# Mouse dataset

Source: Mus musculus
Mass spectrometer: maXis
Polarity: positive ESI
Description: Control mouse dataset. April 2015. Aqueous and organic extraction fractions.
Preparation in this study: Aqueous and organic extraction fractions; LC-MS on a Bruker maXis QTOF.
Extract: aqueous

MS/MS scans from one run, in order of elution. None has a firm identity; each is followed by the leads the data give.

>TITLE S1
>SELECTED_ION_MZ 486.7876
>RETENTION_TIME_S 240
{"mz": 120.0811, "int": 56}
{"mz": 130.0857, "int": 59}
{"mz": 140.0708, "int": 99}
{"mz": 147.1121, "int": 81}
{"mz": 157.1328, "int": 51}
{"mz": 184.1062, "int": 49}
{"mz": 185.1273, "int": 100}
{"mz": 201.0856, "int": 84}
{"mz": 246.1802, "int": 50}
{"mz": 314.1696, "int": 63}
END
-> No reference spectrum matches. No formula scored well. Fragments with one fitting formula: 147.1121 C6H15N2O2+, 120.0811 C8H10N+. Commonly read as 120.0811 (phenylalanine immonium), though other structures fit.

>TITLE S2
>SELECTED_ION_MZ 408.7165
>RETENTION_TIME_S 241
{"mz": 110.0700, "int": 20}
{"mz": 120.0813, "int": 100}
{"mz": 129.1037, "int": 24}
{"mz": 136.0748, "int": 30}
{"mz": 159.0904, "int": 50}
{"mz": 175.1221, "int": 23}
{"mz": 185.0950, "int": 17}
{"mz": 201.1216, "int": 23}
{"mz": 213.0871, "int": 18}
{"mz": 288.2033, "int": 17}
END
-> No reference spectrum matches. No formula scored well. Fragments with one fitting formula: 120.0813 C8H10N+. Commonly read as 120.0813 (phenylalanine immonium), though other structures fit.

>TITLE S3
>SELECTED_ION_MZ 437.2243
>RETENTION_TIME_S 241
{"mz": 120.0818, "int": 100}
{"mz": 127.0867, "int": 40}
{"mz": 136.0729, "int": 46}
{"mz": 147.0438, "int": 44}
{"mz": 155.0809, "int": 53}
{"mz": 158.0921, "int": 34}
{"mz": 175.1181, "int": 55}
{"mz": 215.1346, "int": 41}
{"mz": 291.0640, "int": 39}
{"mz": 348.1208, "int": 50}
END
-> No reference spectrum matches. No formula scored well. Fragments with one fitting formula: 120.0818 C8H10N+. Commonly read as 120.0818 (phenylalanine immonium), though other structures fit.

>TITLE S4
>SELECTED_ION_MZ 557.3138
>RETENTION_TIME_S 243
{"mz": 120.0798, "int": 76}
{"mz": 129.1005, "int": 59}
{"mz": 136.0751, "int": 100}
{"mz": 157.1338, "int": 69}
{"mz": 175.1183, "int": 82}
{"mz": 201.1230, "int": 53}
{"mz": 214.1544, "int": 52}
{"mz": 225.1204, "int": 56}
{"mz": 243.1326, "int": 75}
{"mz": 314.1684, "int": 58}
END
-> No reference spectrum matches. No formula scored well.

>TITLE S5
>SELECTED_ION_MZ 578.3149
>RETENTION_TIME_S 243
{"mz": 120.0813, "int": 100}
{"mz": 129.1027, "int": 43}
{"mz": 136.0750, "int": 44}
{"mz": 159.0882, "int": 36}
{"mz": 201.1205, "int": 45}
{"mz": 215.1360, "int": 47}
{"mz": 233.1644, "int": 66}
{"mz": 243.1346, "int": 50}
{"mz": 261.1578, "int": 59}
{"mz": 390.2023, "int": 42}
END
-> Ion C28H44N5O8+, likely [M+H]+ of C28H43N5O8; structure open. This scan alone may not settle the call.
Candidates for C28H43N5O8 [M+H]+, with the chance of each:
- 6% CCC(C)C(NC(=O)C(N)Cc1ccccc1)C(=O)NC(CCC(=O)O)C(=O)NC(C)C(=O)NC(C(=O)O)C(C)C (in silico)
- 4% CC(C)CC(NC(=O)C(N)Cc1ccccc1)C(=O)NC(CCC(=O)O)C(=O)NC(C)C(=O)NC(C(=O)O)C(C)C (in silico)
- 90% not listed

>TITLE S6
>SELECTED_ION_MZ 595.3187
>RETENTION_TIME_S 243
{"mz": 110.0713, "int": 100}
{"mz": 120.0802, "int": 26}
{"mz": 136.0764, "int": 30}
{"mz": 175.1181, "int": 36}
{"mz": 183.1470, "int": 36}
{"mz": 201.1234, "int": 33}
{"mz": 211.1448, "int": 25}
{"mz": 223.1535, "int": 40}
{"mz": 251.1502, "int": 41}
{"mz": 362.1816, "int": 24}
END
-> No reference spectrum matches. No formula scored well. Fragments with one fitting formula: 136.0764 C8H10NO+, 120.0802 C8H10N+. Commonly read as 136.0764 (tyrosine immonium), 120.0802 (phenylalanine immonium), though other structures fit.

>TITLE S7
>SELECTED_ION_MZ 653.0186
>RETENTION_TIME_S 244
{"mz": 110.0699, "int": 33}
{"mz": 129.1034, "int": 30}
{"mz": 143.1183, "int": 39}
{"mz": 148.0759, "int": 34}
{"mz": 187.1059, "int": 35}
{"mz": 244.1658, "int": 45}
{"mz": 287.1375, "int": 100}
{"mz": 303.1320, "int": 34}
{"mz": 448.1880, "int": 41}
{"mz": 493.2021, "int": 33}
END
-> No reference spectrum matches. No formula scored well. Fragments with one fitting formula: 143.1183 C7H15N2O+.

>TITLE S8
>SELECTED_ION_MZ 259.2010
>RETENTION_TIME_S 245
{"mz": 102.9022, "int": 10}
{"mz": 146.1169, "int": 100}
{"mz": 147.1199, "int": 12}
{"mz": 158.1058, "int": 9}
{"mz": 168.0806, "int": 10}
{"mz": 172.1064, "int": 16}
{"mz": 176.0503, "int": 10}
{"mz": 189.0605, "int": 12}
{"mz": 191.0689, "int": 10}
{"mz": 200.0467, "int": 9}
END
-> Tentative composition C13H27N2O3+.
